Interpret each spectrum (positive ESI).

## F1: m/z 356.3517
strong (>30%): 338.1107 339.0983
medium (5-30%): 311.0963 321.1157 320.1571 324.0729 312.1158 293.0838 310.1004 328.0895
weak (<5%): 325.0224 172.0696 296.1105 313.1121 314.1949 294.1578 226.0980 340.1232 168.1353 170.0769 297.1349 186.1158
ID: Best ion formula, uncertain: C22H46NO2+. Much of the strong signal is not assigned to this ion. Retention time: 137 s.

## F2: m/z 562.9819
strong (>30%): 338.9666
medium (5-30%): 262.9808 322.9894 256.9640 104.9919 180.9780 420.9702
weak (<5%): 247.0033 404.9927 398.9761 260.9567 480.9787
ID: Reads as inorganic or metal-containing ion. (p = 0.65). Retention time: 159 s.

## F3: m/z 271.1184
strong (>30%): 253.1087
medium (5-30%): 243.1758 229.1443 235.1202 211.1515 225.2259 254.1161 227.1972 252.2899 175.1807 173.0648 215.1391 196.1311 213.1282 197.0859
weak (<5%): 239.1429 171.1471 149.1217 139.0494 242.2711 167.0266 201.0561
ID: Precursor loses H2O to 253.1087. Candidate ion formulas, none certain: C14H15N4O2+ 0.32. Retention time: 217 s.

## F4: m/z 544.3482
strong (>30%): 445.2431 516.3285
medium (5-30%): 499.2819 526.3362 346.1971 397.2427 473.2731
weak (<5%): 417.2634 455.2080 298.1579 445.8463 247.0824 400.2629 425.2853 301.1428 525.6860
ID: Precursor loses H2O to 526.3362. Candidate ion formulas, none certain: C28H50NO9+ 0.53. If right, neutral C28H49NO9, [M+H]+. If C28H50NO9+: peaks explained: 526.3362 C28H48NO8+, 473.2731 C24H41O9+, 445.2431 C22H37O9+, 417.2634 C25H37O5+, 397.2427 C18H37O9+. Retention time: 293 s.

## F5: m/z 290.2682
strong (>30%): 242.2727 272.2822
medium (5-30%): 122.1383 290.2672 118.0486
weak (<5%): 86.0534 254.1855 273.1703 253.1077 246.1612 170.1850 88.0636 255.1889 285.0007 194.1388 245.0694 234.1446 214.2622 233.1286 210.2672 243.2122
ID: Best ion formula, uncertain: C16H36NO3+. This scan alone may not settle the call. Much of the strong signal is not assigned to this ion. Retention time: 344 s.

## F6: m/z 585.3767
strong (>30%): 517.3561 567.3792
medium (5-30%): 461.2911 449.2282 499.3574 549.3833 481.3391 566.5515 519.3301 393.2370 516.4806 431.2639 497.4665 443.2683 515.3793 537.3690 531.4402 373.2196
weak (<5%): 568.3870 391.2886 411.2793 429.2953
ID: The ion is C35H53O7+. This scan alone may not settle the call. Retention time: 427 s.

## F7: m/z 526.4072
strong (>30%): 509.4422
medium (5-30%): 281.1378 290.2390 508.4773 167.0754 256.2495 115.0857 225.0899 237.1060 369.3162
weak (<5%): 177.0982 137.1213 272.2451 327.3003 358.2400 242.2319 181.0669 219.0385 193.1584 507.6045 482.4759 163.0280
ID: Best ion formula, uncertain: C30H56NO6+. This scan alone may not settle the call. Much of the strong signal is not assigned to this ion. Retention time: 445 s.

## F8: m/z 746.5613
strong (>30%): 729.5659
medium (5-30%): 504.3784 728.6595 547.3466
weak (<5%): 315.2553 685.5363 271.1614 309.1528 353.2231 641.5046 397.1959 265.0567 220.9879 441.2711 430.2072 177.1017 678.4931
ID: The ion is C37H80NO13+. This scan alone may not settle the call. Retention time: 460 s.

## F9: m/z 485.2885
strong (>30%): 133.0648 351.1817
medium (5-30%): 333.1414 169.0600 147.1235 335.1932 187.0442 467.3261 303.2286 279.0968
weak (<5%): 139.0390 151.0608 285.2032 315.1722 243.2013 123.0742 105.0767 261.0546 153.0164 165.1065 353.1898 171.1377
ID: Fragments with one fitting formula: 169.0600 C7H9N2O3+, 147.1235 C5H15N4O+. Retention time: 474 s.

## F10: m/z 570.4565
strong (>30%): 133.0856 [C6H13O3+]
medium (5-30%): 177.1117 [C8H17O4+] 117.0906 [C6H13O2+] 211.0960 [C11H15O4+] 195.1372 [C12H19O2+]
weak (<5%): 371.2265 [C16H35O9+ (loss of C13H29N)] 293.1383 103.0385 [C4H7O3+] 221.1379 111.1164 97.1008 271.2628 196.1411 131.0698 294.1414 327.2002 183.2100 282.1762 283.1750 135.1013 113.1321 239.1492
ID: Likely formula C29H60O9 ([M+NH4]+, ion C29H64NO9+). Class: Organooxygen compounds. (p = 0.88). Retention time: 484 s.
Structure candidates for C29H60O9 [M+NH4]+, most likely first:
- CCCCCCCCCCCC(C)OCCOCCOCCOCCOCCOCCOCCOCCO, p=27%
- CCCCCCCCCCCCCOCCOCCOCCOCCOCCOCCOCCOCCO, p=18%
- not listed, p=55%

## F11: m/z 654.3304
strong (>30%): 581.2408 [C29H43O8P2+ (loss of C4H11N)] 637.3039 [C33H51O8P2+ (loss of NH3)]
medium (5-30%): 525.1743 336.8092 553.6684 210.1714 218.1564 576.8405 149.1826 410.0526 637.7888 603.6379 176.8593 195.1514 397.4195 262.8703 101.8672
weak (<5%): 127.0557
ID: Best ion formula, uncertain: C33H54NO8P2+. The call may need more than this one scan. (p = 0.52). Retention time: 485 s.
Structure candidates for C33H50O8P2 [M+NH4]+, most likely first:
- CC(C)(C)c1ccc(OP2(=O)OCC3(CO2)COP(=O)(Oc2ccc(C(C)(C)C)cc2C(C)(C)C)OC3)c(C(C)(C)C)c1, p=25%
- not listed, p=75%

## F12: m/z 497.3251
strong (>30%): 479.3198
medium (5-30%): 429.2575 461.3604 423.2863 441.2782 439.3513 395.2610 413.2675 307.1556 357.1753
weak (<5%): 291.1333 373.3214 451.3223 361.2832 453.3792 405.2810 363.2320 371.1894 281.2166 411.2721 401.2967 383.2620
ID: Best ion formula, uncertain: C31H45O5+. Retention time: 494 s.

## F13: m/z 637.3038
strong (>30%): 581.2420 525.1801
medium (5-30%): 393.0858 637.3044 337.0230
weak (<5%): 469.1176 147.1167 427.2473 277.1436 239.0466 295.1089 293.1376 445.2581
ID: Precursor loses C4H8 to 581.2420. Candidate ion formulas, none certain: C29H49O15+ 0.83. If right, neutral C29H48O15, [M+H]+. If C29H49O15+: fragment formulas: 581.2420 C25H41O15+, 525.1801 C21H33O15+, 469.1176 C17H25O15+, 393.0858 C11H21O15+, 337.0230 C7H13O15+. Retention time: 500 s.

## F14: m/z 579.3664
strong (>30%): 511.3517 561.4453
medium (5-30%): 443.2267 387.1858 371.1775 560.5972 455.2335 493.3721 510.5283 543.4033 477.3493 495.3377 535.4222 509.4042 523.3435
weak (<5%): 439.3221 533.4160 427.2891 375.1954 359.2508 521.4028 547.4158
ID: Best ion formula, uncertain: C36H51O6+. This scan alone may not settle the call. Much of the strong signal is not assigned to this ion. Retention time: 505 s.

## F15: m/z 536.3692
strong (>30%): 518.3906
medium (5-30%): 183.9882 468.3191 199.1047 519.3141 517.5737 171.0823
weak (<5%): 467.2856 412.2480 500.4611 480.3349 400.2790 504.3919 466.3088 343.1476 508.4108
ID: The ion is C27H55NO7P+. This scan alone may not settle the call. Much of the strong signal is not assigned to this ion. Retention time: 545 s.

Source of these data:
Source given for the study: soil microbial community
Instrument: LTQ Orbitrap Velos Pro
Treatment: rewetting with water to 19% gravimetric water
Time: 10 min after wet-up
Method: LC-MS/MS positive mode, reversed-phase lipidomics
Material: arid grassland soil
Dataset: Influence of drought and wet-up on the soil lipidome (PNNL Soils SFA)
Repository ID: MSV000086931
